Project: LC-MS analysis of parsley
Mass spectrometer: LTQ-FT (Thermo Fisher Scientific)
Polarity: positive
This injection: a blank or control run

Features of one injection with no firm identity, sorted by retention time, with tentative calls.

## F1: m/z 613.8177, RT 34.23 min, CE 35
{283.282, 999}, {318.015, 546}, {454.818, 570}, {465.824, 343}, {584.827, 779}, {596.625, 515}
Reads as inorganic or metal-containing ion. The spectrum may be mixed.

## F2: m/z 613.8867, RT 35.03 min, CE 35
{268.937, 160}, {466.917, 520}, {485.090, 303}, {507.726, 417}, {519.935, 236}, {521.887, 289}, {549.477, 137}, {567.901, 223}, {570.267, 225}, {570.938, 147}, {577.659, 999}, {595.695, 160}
Reads as inorganic or metal-containing ion.

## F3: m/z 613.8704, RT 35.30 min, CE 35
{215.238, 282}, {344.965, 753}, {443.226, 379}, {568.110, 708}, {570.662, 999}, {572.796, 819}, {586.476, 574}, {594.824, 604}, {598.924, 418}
Reads as inorganic or metal-containing ion. The spectrum may be mixed.

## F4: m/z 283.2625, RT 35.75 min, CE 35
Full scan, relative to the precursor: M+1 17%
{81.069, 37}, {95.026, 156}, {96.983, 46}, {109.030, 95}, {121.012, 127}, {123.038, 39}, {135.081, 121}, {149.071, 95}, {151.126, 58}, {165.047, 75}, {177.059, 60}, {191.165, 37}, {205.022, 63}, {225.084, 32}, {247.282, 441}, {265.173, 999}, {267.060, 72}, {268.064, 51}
Ion formula probably C18H35O2+. Much of the strong signal is not assigned to this ion.

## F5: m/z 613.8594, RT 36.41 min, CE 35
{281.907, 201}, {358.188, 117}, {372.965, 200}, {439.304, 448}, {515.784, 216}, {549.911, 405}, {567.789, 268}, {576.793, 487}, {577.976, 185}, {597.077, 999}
Reads as inorganic or metal-containing ion.

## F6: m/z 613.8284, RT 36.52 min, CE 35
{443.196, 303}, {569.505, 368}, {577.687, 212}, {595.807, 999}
Reads as inorganic or metal-containing ion. The spectrum may be mixed.

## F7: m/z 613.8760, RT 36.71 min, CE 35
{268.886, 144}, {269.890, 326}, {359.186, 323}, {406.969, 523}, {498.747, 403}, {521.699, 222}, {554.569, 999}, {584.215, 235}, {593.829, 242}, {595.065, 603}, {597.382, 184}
Reads as inorganic or metal-containing ion. The spectrum may be mixed.

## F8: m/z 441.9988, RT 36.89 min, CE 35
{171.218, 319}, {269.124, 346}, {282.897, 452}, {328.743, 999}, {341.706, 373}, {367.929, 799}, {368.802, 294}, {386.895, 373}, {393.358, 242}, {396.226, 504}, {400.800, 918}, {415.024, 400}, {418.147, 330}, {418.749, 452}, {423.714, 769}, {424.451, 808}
Reads as inorganic or metal-containing ion. The spectrum may be mixed.

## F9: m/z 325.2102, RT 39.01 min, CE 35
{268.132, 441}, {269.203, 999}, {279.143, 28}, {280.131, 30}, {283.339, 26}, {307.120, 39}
Ion formula probably C20H26N3O+. What was isolated is the M+1 isotope of that ion.

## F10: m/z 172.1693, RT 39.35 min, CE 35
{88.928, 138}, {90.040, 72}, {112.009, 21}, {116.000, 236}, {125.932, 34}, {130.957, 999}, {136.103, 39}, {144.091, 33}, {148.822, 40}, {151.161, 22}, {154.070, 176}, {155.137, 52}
Ion formula probably C10H22NO+. Much of the strong signal is not assigned to this ion. The spectrum may be mixed.

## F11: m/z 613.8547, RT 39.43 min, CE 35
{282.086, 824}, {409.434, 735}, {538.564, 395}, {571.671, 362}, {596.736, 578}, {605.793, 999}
Reads as inorganic or metal-containing ion.

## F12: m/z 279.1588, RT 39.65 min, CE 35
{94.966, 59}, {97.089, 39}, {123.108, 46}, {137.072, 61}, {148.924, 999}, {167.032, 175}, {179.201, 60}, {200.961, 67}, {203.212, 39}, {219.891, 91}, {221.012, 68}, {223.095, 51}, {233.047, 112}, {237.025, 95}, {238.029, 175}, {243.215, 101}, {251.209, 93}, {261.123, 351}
Ion formula probably C16H23O4+. The call may need more than this one scan. Much of the strong signal is not assigned to this ion.

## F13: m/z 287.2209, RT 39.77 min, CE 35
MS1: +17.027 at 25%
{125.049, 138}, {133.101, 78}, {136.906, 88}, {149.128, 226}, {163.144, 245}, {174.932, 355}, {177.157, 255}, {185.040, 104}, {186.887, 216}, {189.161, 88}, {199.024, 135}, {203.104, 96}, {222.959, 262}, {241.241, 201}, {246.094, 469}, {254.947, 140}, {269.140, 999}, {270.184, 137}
Unknown.

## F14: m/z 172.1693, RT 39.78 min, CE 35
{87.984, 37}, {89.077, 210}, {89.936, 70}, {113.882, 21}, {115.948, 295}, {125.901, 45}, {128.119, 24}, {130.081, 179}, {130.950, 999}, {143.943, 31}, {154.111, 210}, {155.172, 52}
Ion formula probably C10H22NO+. A better scan would help confirm this. Much of the strong signal is not assigned to this ion.

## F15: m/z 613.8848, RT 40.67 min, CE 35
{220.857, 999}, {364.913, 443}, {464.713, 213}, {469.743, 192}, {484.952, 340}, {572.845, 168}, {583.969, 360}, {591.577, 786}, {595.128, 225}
Reads as inorganic or metal-containing ion. The spectrum may be mixed.

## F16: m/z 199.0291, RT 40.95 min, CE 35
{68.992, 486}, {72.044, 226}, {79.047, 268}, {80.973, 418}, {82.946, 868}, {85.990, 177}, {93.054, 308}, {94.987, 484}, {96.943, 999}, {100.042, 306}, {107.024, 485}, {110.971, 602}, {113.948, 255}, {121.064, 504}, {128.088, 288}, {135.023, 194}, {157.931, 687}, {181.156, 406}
No annotation. The spectrum may be mixed.

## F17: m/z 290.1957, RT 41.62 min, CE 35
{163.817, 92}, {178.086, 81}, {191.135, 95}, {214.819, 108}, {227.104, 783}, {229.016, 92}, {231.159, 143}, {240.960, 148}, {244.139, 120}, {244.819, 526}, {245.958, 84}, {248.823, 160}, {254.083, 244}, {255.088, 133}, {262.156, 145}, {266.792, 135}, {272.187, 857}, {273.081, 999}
Ion formula probably C14H28NO5+. Much of the strong signal is not assigned to this ion.

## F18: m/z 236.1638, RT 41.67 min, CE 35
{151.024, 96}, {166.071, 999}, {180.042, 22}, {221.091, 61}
Ion formula probably C14H22NO2+. A better scan would help confirm this. Much of the strong signal is not assigned to this ion. The spectrum may be mixed.

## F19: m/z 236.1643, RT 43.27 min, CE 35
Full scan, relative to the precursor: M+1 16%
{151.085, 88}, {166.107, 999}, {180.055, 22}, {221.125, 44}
Ion formula probably C14H22NO2+. Much of the strong signal is not assigned to this ion.

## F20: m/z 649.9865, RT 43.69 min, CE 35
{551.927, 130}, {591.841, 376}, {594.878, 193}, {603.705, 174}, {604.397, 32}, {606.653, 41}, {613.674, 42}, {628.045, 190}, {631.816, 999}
Reads as inorganic or metal-containing ion.

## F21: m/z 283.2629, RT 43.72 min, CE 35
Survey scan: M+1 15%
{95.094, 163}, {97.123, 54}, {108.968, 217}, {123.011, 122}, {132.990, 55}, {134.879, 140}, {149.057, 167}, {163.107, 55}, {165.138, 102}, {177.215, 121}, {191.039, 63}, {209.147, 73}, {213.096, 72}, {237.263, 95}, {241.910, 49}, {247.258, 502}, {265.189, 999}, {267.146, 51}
Not annotated.

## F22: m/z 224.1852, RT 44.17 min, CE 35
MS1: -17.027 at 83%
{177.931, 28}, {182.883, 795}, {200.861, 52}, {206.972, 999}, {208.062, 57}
Ion formula probably C10H26NO4+. Another ion of the same compound would help confirm this. Much of the strong signal is not assigned to this ion.

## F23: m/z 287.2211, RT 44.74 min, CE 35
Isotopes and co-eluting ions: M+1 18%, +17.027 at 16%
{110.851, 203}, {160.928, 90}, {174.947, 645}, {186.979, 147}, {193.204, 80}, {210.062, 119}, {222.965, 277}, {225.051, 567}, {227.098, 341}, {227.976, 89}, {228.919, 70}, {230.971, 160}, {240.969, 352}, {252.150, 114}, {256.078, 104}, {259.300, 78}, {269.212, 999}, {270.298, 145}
Ion formula probably C16H31O4+. Much of the strong signal is not assigned to this ion.

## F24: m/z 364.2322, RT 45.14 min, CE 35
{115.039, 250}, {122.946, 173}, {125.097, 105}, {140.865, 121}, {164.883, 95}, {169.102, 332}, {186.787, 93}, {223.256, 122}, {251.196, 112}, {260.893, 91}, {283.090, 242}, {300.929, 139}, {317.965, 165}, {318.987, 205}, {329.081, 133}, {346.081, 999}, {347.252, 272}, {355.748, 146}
Unassigned.

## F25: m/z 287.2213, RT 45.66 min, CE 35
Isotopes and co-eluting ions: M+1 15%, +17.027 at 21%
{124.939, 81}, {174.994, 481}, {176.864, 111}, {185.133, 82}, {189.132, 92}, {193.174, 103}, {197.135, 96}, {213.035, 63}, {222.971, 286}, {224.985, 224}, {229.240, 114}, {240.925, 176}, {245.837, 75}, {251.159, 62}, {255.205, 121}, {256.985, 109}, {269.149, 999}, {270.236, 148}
Ion formula probably C16H31O4+. Much of the strong signal is not assigned to this ion.
